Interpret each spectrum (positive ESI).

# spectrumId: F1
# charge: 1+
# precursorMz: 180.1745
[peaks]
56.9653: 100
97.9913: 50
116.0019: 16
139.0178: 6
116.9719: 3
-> The ion is C12H22N+. May be an in-source fragment. Some main peaks are unassigned, so the spectrum may be mixed. Observed at 259 s.

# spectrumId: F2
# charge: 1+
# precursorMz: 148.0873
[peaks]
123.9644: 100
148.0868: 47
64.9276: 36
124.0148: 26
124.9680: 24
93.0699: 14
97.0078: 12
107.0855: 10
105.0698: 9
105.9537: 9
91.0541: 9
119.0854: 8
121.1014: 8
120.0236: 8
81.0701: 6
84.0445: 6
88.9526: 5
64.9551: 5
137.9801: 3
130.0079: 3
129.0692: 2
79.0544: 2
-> Ion formula probably C8H10N3+. This spectrum alone may not be enough to confirm it. Some main peaks are unassigned, so the spectrum may be mixed. Observed at 261 s.

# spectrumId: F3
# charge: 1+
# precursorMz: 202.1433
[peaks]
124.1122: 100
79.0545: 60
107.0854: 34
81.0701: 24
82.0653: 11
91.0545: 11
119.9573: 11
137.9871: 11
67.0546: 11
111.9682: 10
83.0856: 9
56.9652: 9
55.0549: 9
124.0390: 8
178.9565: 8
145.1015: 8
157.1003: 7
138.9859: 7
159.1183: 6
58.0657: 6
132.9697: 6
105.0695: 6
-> Likely formula C10H19NO3 ([M+H]+, ion C10H20NO3+). Observed at 264 s.
Fragment ions: 55.0549 C4H7+ (loss of C6H13NO3); 58.0657 C3H8N+ (loss of C7H12O3); 67.0546 C5H7+ (loss of C5H13NO3); 79.0545 C6H7+ (loss of C4H13NO3); 81.0701 C6H9+ (loss of C4H11NO3); 82.0653 C5H8N+ (loss of C5H12O3); 83.0856 C6H11+ (loss of C4H9NO3); 91.0545 C7H7+ (loss of C3H13NO3); 105.0695 C8H9+ (loss of C2H11NO3); 107.0854 C8H11+ (loss of C2H9NO3); 124.1122 C8H14N+ (loss of C2H6O3)

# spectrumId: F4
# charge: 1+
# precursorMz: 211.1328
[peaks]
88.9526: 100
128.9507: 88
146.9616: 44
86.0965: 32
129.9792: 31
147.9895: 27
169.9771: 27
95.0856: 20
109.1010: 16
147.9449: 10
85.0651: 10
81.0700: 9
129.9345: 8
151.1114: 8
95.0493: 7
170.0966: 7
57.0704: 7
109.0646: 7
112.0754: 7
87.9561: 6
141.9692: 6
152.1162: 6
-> Fragments with one fitting formula: 109.1010 C8H13+, 109.0646 C7H9O+, 95.0856 C7H11+, 95.0493 C6H7O+, 86.0965 C5H12N+, 85.0651 C5H9O+, 81.0700 C6H9+, 57.0704 C4H9+. Observed at 264 s.

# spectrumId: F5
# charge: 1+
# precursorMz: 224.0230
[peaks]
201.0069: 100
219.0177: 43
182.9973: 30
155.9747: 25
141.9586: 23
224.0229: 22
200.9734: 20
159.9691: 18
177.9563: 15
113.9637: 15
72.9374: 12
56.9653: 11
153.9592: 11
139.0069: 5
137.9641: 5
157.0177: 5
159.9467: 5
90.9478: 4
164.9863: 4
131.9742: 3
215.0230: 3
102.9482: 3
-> Likely inorganic or metal-containing ion. This scan alone may not settle the call. Observed at 266 s.

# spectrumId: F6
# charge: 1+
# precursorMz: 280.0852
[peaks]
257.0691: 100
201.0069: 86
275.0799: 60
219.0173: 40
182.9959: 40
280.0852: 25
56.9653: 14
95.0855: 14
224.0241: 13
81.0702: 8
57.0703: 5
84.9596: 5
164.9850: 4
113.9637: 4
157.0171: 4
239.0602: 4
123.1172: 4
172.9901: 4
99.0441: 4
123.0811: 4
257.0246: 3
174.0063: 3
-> Likely metal adduct ion. Observed at 266 s.

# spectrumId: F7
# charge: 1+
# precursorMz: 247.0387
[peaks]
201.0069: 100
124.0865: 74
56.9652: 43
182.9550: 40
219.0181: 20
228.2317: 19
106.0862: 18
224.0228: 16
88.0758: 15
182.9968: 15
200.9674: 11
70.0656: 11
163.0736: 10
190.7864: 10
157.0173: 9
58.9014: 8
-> Fragments with one fitting formula: 88.0758 C4H10NO+, 70.0656 C4H8N+. Observed at 267 s.

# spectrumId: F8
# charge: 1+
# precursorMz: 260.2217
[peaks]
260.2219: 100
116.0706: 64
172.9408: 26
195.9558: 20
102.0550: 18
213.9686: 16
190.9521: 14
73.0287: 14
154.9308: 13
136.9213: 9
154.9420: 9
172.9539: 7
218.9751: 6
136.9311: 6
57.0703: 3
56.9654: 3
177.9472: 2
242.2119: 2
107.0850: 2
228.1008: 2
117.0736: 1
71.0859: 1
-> [M+H]+ of C14H29NO3; probably CCCCCCCCCCNC(C(=O)O)C(C)O or a near isomer. Observed at 268 s.

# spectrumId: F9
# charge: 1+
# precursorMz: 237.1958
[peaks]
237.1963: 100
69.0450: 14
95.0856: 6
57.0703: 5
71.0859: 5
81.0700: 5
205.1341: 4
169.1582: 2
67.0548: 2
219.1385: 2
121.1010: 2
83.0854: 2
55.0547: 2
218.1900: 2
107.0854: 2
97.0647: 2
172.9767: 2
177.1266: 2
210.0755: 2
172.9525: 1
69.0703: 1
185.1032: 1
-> Likely formula C14H24N2O ([M+H]+, ion C14H25N2O+). Observed at 268 s.
Chance of each structure for C14H24N2O [M+H]+: CCCCCCCCC(=O)CCn1ccnc1 (in silico): 19%; not listed: 81%
Fragment ions: 55.0547 C4H7+ (loss of C10H18N2O); 57.0703 C4H9+ (loss of C10H16N2O); 67.0548 C5H7+ (loss of C9H18N2O); 69.0450 C3H5N2+ (loss of C11H20O); 69.0703 C5H9+ (loss of C9H16N2O); 71.0859 C5H11+ (loss of C9H14N2O); 81.0700 C6H9+ (loss of C8H16N2O); 83.0854 C6H11+ (loss of C8H14N2O); 95.0856 C7H11+ (loss of C7H14N2O); 97.0647 C6H9O+ (loss of C8H16N2); 107.0854 C8H11+ (loss of C6H14N2O); 121.1010 C9H13+ (loss of C5H12N2O); 169.1582 C11H21O+ (loss of C3H4N2); 177.1266 C12H17O+ (loss of C2H8N2); 237.1963 precursor

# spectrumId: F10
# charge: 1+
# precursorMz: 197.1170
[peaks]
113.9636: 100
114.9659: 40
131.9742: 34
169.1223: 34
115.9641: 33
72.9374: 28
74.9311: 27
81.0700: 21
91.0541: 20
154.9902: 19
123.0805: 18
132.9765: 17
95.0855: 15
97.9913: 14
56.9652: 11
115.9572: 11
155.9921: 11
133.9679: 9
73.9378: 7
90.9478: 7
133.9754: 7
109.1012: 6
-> Ion formula probably C11H17O3+. This spectrum alone may not be enough to confirm it. Some main peaks are unassigned, so the spectrum may be mixed. Observed at 268 s.

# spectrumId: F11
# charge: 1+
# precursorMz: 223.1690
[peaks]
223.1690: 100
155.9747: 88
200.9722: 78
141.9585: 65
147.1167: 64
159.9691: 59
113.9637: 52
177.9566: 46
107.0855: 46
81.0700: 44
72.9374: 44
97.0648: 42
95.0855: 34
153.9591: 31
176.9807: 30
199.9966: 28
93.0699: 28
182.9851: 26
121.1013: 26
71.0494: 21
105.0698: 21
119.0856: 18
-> Ion formula probably C14H23O2+. Some main peaks are unassigned, so the spectrum may be mixed. Observed at 268 s.

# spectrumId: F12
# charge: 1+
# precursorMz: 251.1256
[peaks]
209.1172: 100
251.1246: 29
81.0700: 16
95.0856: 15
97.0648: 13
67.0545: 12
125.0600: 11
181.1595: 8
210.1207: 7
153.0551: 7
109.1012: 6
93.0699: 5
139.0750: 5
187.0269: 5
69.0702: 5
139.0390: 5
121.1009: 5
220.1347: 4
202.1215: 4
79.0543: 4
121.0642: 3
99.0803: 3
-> Likely formula C12H20O4 ([M+Na]+, ion C12H20NaO4+). This scan alone may not settle the call. Observed at 269 s.
Fragment ions: 67.0545 C5H7+ (loss of C7H13NaO4); 69.0702 C5H9+ (loss of C7H11NaO4); 81.0700 C6H9+ (loss of C6H11NaO4); 93.0699 C7H9+ (loss of C5H11NaO4); 95.0856 C7H11+ (loss of C5H9NaO4); 97.0648 C6H9O+ (loss of C6H11NaO3); 109.1012 C8H13+ (loss of C4H7NaO4); 121.1009 C9H13+ (loss of C3H7NaO4); 125.0600 C7H9O2+ (loss of C5H11NaO2); 139.0390 C7H7O3+ (loss of C5H13NaO); 139.0750 C8H11O2+ (loss of C4H9NaO2); 153.0551 C8H9O3+ (loss of C4H11NaO); 209.1172 C12H17O3+ (loss of H3NaO); 251.1246 precursor

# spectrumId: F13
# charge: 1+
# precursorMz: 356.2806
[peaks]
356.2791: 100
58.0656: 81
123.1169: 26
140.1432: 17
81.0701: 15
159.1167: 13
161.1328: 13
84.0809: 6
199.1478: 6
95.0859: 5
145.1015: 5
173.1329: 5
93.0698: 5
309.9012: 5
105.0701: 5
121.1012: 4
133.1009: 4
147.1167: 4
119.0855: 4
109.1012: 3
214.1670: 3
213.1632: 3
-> Likely formula C20H37NO4 ([M+H]+, ion C20H38NO4+). This scan alone may not settle the call. Observed at 270 s.
Fragment ions: 58.0656 C3H8N+; 81.0701 C6H9+; 84.0809 C5H10N+; 93.0698 C7H9+; 95.0859 C7H11+; 105.0701 C8H9+; 119.0855 C9H11+; 121.1012 C9H13+; 123.1169 C9H15+; 133.1009 C10H13+; 140.1432 C9H18N+; 145.1015 C11H13+; 147.1167 C11H15+; 159.1167 C12H15+ (loss of C8H23NO4); 161.1328 C12H17+ (loss of C8H21NO4); 173.1329 C13H17+ (loss of C7H21NO4); 356.2791 precursor

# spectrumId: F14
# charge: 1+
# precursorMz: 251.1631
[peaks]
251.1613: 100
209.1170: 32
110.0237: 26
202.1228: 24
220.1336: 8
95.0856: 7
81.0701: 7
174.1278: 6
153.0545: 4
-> Precursor loses C3H6 to 209.1170. Fragments with one fitting formula: 174.1278 C12H16N+, 153.0545 C8H9O3+, 95.0856 C7H11+, 81.0701 C6H9+. Observed at 270 s.

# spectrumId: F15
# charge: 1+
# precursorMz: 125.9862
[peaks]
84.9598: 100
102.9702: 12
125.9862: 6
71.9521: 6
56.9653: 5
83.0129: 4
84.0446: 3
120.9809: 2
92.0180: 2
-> Likely calcium adduct ion: CaC3H4NO2+. Observed at 271 s.

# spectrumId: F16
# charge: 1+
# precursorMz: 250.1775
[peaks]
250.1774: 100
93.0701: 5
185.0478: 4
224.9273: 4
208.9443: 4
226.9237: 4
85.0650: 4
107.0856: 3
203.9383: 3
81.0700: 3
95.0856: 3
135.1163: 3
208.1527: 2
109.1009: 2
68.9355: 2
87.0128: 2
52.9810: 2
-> The ion is C13H25NNaO2+. Another ion of the same compound would help confirm this. Observed at 273 s.

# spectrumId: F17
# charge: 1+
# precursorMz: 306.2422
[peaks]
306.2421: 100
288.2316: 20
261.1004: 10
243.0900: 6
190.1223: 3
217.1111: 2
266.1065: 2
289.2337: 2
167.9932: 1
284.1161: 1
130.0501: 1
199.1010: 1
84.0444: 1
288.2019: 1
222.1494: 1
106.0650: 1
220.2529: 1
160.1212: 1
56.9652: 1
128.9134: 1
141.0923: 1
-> Ion formula probably C19H32NO2+. Observed at 275 s.
Fragment ions: 190.1223 C12H16NO+ (loss of C7H16O); 288.2316 C19H30NO+ (loss of H2O); 306.2421 precursor

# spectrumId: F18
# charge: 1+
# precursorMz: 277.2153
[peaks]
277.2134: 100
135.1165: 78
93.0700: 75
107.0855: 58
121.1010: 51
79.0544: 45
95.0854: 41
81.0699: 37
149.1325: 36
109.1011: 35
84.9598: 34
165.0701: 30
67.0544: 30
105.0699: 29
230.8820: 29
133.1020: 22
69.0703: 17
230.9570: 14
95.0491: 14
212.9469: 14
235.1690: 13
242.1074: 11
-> Precursor loses C3H6 to 235.1690. Candidate ion formulas, none certain: C18H29O2+ (score 0.75, explains 75%). Under C18H29O2+: assigned ions: 235.1690 C15H23O2+, 149.1325 C11H17+, 135.1165 C10H15+, 133.1020 C10H13+, 121.1010 C9H13+, 109.1011 C8H13+, 107.0855 C8H11+, 105.0699 C8H9+, 95.0854 C7H11+, 95.0491 C6H7O+, 93.0700 C7H9+, 81.0699 C6H9+, 79.0544 C6H7+, 69.0703 C5H9+, 67.0544 C5H7+. Observed at 275 s.

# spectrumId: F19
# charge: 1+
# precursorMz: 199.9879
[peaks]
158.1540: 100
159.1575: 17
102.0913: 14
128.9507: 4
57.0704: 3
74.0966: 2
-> Likely inorganic or metal-containing ion. Observed at 276 s.

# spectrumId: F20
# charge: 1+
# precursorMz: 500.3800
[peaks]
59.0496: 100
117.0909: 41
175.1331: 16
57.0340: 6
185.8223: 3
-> Likely PPG (8), CC(O)COC(C)COC(C)COC(C)COC(C)COC(C)COC(C)COC(C)CO (C24H50O9, [M+NH4]+). Likely class: Organooxygen compounds. Observed at 276 s.
Chance of each structure for C24H50O9 [M+NH4]+: PPG (8), CC(O)COC(C)COC(C)COC(C)COC(C)COC(C)COC(C)COC(C)CO: 72%; CC(O)COC(C)COC(C)COC(C)COCC(C)OCC(C)OCC(C)OCC(C)O: 6%; not listed: 22%
Fragment ions: 57.0340 C3H5O+; 59.0496 C3H7O+; 117.0909 C6H13O2+; 175.1331 C9H19O3+

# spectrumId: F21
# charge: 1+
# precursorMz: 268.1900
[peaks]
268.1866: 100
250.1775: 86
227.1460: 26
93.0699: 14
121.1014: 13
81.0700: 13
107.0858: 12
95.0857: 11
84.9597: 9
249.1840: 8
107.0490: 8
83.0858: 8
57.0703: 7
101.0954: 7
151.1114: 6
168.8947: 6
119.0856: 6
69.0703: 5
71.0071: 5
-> Fragments with one fitting formula: 121.1014 C9H13+, 119.0856 C9H11+, 107.0858 C8H11+, 107.0490 C7H7O+, 95.0857 C7H11+, 93.0699 C7H9+, 83.0858 C6H11+, 81.0700 C6H9+, 69.0703 C5H9+, 57.0703 C4H9+. Observed at 277 s.

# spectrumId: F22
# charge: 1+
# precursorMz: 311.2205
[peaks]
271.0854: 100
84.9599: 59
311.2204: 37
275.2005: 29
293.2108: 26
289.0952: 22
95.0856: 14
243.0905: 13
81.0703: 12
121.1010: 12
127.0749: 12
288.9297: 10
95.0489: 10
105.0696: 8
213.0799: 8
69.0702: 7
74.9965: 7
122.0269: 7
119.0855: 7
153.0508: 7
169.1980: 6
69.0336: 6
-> The ion is C18H31O4+. This scan alone may not settle the call. Observed at 278 s.

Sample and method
Sample origin: Mus musculus
Instrument: Q Exactive
Preparation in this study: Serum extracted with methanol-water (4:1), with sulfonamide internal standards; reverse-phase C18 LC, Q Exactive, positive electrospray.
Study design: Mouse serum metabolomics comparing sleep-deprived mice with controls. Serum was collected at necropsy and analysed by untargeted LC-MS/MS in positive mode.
Health: healthy
Treatment: control (no sleep deprivation)
Material: serum
Extract: methanol-water (4:1)
Method: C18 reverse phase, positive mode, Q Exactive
Strain: C57BL/6N
Title: ONR Primary - plasma
MassIVE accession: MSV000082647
